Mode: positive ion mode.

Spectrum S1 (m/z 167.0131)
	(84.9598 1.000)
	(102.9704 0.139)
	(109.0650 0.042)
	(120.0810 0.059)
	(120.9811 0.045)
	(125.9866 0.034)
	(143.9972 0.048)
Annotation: Reads as inorganic or metal-containing ion. Eluted at 2.2 min.

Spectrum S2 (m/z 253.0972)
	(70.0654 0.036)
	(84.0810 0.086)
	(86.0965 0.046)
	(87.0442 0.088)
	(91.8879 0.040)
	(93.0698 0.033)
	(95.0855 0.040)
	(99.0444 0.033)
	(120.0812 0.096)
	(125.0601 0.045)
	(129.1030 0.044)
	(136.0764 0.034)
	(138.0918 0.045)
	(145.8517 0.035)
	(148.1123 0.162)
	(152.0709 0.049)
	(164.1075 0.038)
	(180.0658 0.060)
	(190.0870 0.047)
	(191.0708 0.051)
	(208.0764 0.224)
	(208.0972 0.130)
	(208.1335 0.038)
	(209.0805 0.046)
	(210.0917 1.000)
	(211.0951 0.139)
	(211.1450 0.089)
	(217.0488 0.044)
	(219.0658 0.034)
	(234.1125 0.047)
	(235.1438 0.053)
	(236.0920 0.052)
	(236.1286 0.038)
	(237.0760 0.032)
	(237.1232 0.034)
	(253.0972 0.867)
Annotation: Likely formula C15H12N2O2 ([M+H]+, ion C15H13N2O2+). Eluted at 2.3 min.
Annotated peaks: 253.0972: C15H13N2O2+ (precursor); 210.0917: C14H12NO+; 208.0764: C14H10NO+; 125.0601: C7H9O2+; 87.0442: C4H7O2+
Ranked candidates for C15H12N2O2 [M+H]+: 2-Hydroxycarbamazepine, NC(=O)N1c2ccccc2C=Cc2cc(O)ccc21 (10%); Carbamazepine-10,11-epoxide, NC(=O)N1c2ccccc2C2OC2c2ccccc21 (9%); 3-Hydroxycarbamazepine, NC(=O)N1c2ccccc2C=Cc2ccc(O)cc21 (6%); none of these (75%)

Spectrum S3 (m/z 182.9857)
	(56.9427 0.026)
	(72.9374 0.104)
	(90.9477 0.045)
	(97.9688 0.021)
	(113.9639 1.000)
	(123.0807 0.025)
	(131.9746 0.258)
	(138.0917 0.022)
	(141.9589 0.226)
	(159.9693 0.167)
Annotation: Reads as inorganic or metal-containing ion. Eluted at 2.2 min.

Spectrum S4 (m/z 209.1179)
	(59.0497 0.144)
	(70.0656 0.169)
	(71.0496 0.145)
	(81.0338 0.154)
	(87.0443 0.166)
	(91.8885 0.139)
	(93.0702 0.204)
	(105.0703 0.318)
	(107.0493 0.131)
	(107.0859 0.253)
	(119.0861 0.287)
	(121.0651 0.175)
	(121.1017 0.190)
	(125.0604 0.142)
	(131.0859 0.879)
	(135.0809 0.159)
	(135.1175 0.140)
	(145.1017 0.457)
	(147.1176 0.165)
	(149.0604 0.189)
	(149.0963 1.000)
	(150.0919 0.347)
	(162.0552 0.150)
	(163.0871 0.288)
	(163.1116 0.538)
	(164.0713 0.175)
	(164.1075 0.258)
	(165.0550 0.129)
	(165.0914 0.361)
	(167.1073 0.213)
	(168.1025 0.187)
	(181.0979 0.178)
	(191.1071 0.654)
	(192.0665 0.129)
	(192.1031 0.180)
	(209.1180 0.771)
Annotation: Losses from the precursor: H2O to 191.1071, CH2O2 to 163.1116, C2H4O2 to 149.0963, CH2O2 + H2O to 145.1017. By mass alone: 168.1025 C9H14NO2+, 167.1073 C10H15O2+, 165.0914 C10H13O2+, 164.1075 C10H14NO+, 163.1116 C11H15O+, 150.0919 C9H12NO+, 149.0963 C10H13O+, 147.1176 C11H15+, 145.1017 C11H13+, 135.1175 C10H15+, 135.0809 C9H11O+, 131.0859 C10H11+, 125.0604 C7H9O2+, 121.1017 C9H13+, 121.0651 C8H9O+, 119.0861 C9H11+, 107.0859 C8H11+, 107.0493 C7H7O+, 105.0703 C8H9+, 93.0702 C7H9+, 87.0443 C4H7O2+, 81.0338 C5H5O+, 71.0496 C4H7O+, 70.0656 C4H8N+, 59.0497 C3H7O+. Possible markers: 70.0656 (proline immonium). Eluted at 2.3 min.

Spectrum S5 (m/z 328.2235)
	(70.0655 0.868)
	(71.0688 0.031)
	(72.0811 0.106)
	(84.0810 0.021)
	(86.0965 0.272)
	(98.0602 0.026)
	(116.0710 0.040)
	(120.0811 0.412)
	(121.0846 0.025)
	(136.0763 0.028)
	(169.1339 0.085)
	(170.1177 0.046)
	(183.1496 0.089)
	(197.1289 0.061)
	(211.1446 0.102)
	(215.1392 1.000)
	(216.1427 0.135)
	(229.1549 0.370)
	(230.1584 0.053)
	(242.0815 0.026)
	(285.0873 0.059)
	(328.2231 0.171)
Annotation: Likely formula C16H29N3O4 ([M+H]+, ion C16H30N3O4+). Eluted at 2.2 min.
Annotated peaks: 328.2231: C16H30N3O4+ (precursor); 229.1549: C11H21N2O3+; 215.1392: C10H19N2O3+; 211.1446: C11H19N2O2+; 197.1289: C10H17N2O2+; 183.1496: C10H19N2O+; 170.1177: C9H16NO2+; 169.1339: C9H17N2O+; 120.0811: C8H10N+; 86.0965: C5H12N+; 72.0811: C4H10N+; 70.0655: C4H8N+
Ranked candidates for C16H29N3O4 [M+H]+: Ile-Val-Pro, CCC(C)C(N)C(=O)NC(C(=O)N1CCCC1C(=O)O)C(C)C (9%); Ile-Pro-Val, CCC(C)C(N)C(=O)N1CCCC1C(=O)NC(C(=O)O)C(C)C (7%); Val-Ile-Pro, CCC(C)C(NC(=O)C(N)C(C)C)C(=O)N1CCCC1C(=O)O (3%); none of these (81%)

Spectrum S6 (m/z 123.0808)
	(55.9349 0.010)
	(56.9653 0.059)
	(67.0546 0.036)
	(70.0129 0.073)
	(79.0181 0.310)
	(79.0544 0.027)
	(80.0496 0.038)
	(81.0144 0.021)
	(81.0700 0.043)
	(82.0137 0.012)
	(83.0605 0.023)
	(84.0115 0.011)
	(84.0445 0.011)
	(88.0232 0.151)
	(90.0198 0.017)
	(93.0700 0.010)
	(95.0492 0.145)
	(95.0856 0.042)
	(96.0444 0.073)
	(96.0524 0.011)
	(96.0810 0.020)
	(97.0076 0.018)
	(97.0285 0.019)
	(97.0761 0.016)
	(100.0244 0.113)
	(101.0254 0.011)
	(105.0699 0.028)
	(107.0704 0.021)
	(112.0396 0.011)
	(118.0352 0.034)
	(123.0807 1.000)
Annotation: Likely formula C8H10O ([M+H]+, ion C8H11O+). Eluted at 2.3 min.
Annotated peaks: 123.0807: C8H11O+ (precursor); 105.0699: C8H9+; 95.0856: C7H11+; 95.0492: C6H7O+; 81.0700: C6H9+; 79.0544: C6H7+; 79.0181: C5H3O+; 67.0546: C5H7+
Ranked candidates for C8H10O [M+H]+: 1-Phenylethanol, CC(O)c1ccccc1 (12%); 2-Phenylethanol, OCCc1ccccc1 (5%); 2-Methylbenzyl alcohol, Cc1ccccc1CO (5%); none of these (78%)

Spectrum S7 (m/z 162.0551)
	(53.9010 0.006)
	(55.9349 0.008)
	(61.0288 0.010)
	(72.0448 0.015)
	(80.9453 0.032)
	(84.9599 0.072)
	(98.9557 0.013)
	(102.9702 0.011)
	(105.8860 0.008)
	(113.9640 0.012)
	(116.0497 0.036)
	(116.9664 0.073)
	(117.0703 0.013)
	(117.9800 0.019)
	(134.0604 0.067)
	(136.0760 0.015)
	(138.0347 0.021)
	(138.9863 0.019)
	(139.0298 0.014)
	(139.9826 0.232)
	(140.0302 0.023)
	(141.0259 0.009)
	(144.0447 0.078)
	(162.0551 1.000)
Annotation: Likely magnesium adduct ion: MgC3H12N3OS+. Eluted at 2.1 min.

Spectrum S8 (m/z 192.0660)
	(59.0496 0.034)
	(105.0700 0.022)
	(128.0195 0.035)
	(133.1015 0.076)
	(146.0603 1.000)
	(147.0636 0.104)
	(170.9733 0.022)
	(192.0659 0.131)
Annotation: Tentatively 5-hydroxyindole-3-acetic acid, O=C(O)Cc1c[nH]c2ccc(O)cc12 (C10H9NO3, [M+H]+). Likely class: Indoles and derivatives. Eluted at 2.4 min.
Annotated peaks: 192.0659: C10H10NO3+ (precursor); 146.0603: C9H8NO+
Ranked candidates for C10H9NO3 [M+H]+: 5-hydroxyindole-3-acetic acid, O=C(O)Cc1c[nH]c2ccc(O)cc12 (56%); (2-oxo-2,3-dihydro-1H-indol-3-yl)acetic acid, O=C(O)CC1C(O)=Nc2ccccc21 (7%); none of these (37%)

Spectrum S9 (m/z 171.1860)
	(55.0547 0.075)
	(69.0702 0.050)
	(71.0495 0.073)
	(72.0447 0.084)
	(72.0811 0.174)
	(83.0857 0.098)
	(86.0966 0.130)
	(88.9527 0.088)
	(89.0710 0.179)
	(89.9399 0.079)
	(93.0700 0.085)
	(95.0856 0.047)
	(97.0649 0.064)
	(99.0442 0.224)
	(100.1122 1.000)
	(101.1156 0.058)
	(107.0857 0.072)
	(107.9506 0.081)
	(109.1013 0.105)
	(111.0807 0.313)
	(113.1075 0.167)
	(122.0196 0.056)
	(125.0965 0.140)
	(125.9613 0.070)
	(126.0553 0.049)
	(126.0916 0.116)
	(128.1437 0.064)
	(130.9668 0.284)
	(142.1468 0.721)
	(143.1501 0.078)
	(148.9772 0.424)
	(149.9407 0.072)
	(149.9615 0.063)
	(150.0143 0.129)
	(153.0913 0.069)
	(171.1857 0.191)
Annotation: Likely formula C10H22N2 ([M+H]+, ion C10H23N2+). Eluted at 2.2 min.
Annotated peaks: 171.1857: C10H23N2+ (precursor); 128.1437: C8H18N+; 113.1075: C6H13N2+; 100.1122: C6H14N+; 93.0700: C7H9+; 86.0966: C5H12N+; 83.0857: C6H11+; 72.0811: C4H10N+; 69.0702: C5H9+; 55.0547: C4H7+

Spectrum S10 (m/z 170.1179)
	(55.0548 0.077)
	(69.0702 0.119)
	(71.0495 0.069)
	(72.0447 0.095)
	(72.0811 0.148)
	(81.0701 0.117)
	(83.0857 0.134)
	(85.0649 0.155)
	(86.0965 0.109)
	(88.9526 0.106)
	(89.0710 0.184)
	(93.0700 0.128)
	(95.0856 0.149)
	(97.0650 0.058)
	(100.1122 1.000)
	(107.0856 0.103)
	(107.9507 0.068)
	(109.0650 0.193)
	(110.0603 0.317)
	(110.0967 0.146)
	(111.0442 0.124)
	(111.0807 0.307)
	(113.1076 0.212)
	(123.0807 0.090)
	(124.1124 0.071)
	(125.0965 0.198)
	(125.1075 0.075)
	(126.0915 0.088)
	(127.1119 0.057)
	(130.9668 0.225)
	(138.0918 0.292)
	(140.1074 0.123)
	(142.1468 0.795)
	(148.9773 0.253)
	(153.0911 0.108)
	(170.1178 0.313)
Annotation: Likely formula C9H15NO2 ([M+H]+, ion C9H16NO2+). Eluted at 2.2 min.
Annotated peaks: 170.1178: C9H16NO2+ (precursor); 153.0911: C9H13O2+; 140.1074: C8H14NO+; 138.0918: C8H12NO+; 127.1119: C8H15O+; 126.0915: C7H12NO+; 125.0965: C8H13O+; 124.1124: C8H14N+; 123.0807: C8H11O+; 111.0807: C7H11O+; 111.0442: C6H7O2+; 110.0967: C7H12N+; 110.0603: C6H8NO+; 109.0650: C7H9O+; 107.0856: C8H11+; 100.1122: C6H14N+; 97.0650: C6H9O+; 95.0856: C7H11+; 93.0700: C7H9+; 86.0965: C5H12N+; 85.0649: C5H9O+; 83.0857: C6H11+; 81.0701: C6H9+; 72.0811: C4H10N+; 72.0447: C3H6NO+; 71.0495: C4H7O+; 69.0702: C5H9+; 55.0548: C4H7+

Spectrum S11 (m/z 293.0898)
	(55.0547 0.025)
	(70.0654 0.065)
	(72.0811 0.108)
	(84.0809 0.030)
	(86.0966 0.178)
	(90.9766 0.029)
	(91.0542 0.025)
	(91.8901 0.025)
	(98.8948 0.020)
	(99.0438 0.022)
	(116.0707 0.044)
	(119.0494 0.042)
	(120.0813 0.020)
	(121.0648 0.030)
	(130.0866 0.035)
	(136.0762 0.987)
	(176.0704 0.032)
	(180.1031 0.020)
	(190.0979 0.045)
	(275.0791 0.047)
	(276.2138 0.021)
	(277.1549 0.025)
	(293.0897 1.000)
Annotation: Ranked ion formulas (unconfirmed): C10H18N2O6P+ 0.73; C15H14N2NaO3+ 0.09. Top candidate: [M+H]+ of C10H17N2O6P. If C10H18N2O6P+: assigned ions: 275.0791 C10H16N2O5P+, 136.0762 C8H10NO+, 119.0494 C8H7O+, 116.0707 C5H10NO2+, 86.0966 C5H12N+, 72.0811 C4H10N+, 70.0654 C4H8N+. Eluted at 2.1 min.

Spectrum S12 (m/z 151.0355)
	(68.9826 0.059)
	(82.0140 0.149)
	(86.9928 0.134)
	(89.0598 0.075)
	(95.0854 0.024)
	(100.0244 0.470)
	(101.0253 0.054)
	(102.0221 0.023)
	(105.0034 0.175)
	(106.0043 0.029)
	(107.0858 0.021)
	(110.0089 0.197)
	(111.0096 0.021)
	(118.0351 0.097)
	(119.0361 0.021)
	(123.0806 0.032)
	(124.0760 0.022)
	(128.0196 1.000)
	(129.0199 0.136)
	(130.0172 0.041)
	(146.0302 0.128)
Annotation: Likely magnesium adduct ion: MgC5H7N2O2+. Eluted at 2.2 min.

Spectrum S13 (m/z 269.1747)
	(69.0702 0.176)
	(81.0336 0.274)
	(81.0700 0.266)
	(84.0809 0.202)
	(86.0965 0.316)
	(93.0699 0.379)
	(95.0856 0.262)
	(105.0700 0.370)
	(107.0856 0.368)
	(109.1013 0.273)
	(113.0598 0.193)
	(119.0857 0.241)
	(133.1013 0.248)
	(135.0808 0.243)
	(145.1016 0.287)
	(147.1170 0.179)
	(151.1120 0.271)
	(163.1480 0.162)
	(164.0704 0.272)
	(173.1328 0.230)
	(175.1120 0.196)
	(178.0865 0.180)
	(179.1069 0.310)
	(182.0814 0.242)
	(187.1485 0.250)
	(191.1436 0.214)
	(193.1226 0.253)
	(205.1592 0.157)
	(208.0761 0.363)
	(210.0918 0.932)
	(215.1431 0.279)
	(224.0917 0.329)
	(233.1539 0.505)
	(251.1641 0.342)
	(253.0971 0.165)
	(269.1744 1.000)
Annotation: Losses from the precursor: H2O to 251.1641, 2 H2O to 233.1539, 3 H2O to 215.1431, CH2O2 + H2O to 205.1592. By mass alone: 163.1480 C12H19+, 151.1120 C10H15O+, 147.1170 C11H15+, 135.0808 C9H11O+, 133.1013 C10H13+, 119.0857 C9H11+, 113.0598 C6H9O2+, 109.1013 C8H13+, 107.0856 C8H11+, 105.0700 C8H9+, 95.0856 C7H11+, 93.0699 C7H9+, 86.0965 C5H12N+, 84.0809 C5H10N+, 81.0700 C6H9+, 81.0336 C5H5O+, 69.0702 C5H9+. Possible markers: 86.0965 (leucine or isoleucine immonium), 84.0809 (lysine or pipecolate immonium). Eluted at 2.4 min.

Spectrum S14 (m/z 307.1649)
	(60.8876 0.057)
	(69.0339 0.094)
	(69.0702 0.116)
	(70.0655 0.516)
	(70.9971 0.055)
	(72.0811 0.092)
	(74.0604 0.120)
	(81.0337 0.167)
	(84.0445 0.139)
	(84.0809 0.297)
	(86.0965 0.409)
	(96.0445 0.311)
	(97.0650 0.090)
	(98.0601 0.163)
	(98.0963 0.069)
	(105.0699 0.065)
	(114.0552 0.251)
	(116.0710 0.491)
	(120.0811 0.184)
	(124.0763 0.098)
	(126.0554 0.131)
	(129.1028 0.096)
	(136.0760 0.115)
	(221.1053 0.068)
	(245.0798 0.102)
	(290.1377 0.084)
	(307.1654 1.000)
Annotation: Likely formula C16H22N2O4 ([M+H]+, ion C16H23N2O4+). A better scan would help confirm this. Eluted at 2.1 min.
Annotated peaks: 307.1654: C16H23N2O4+ (precursor); 221.1053: C12H15NO3+•; 136.0760: C8H10NO+; 129.1028: C6H13N2O+; 126.0554: C6H8NO2+; 124.0763: C7H10NO+; 120.0811: C8H10N+; 116.0710: C5H10NO2+; 114.0552: C5H8NO2+; 105.0699: C8H9+; 98.0963: C6H12N+; 98.0601: C5H8NO+; 97.0650: C6H9O+; 96.0445: C5H6NO+; 86.0965: C5H12N+; 84.0809: C5H10N+; 84.0445: C4H6NO+; 81.0337: C5H5O+; 74.0604: C3H8NO+; 72.0811: C4H10N+; 70.0655: C4H8N+; 69.0702: C5H9+; 69.0339: C4H5O+

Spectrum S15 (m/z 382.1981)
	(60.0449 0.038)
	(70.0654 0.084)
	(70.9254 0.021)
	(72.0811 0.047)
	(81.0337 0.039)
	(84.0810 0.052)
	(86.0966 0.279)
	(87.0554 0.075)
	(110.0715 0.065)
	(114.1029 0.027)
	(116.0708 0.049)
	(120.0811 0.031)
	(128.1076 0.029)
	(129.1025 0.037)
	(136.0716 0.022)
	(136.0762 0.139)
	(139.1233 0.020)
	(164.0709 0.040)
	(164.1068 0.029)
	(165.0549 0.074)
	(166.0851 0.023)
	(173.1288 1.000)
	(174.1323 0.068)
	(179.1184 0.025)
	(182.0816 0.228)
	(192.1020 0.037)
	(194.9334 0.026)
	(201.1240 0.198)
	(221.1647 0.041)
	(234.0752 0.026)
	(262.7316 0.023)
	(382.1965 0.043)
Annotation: Likely formula C18H27N3O6 ([M+H]+, ion C18H28N3O6+). Eluted at 2.2 min.
Annotated peaks: 382.1965: C18H28N3O6+ (precursor); 221.1647: C13H21N2O+; 201.1240: C9H17N2O3+; 182.0816: C9H12NO3+; 173.1288: C8H17N2O2+; 165.0549: C9H9O3+; 164.0709: C9H10NO2+; 136.0762: C8H10NO+; 116.0708: C5H10NO2+; 110.0715: C5H8N3+; 87.0554: C3H7N2O+; 86.0966: C5H12N+; 84.0810: C5H10N+; 72.0811: C4H10N+; 70.0654: C4H8N+
Ranked candidates for C18H27N3O6 [M+H]+: Ser-Leu-Tyr, CC(C)CC(NC(=O)C(N)CO)C(=O)NC(Cc1ccc(O)cc1)C(=O)O (30%); Ser-Ile-Tyr, CCC(C)C(NC(=O)C(N)CO)C(=O)NC(Cc1ccc(O)cc1)C(=O)O (12%); none of these (58%)

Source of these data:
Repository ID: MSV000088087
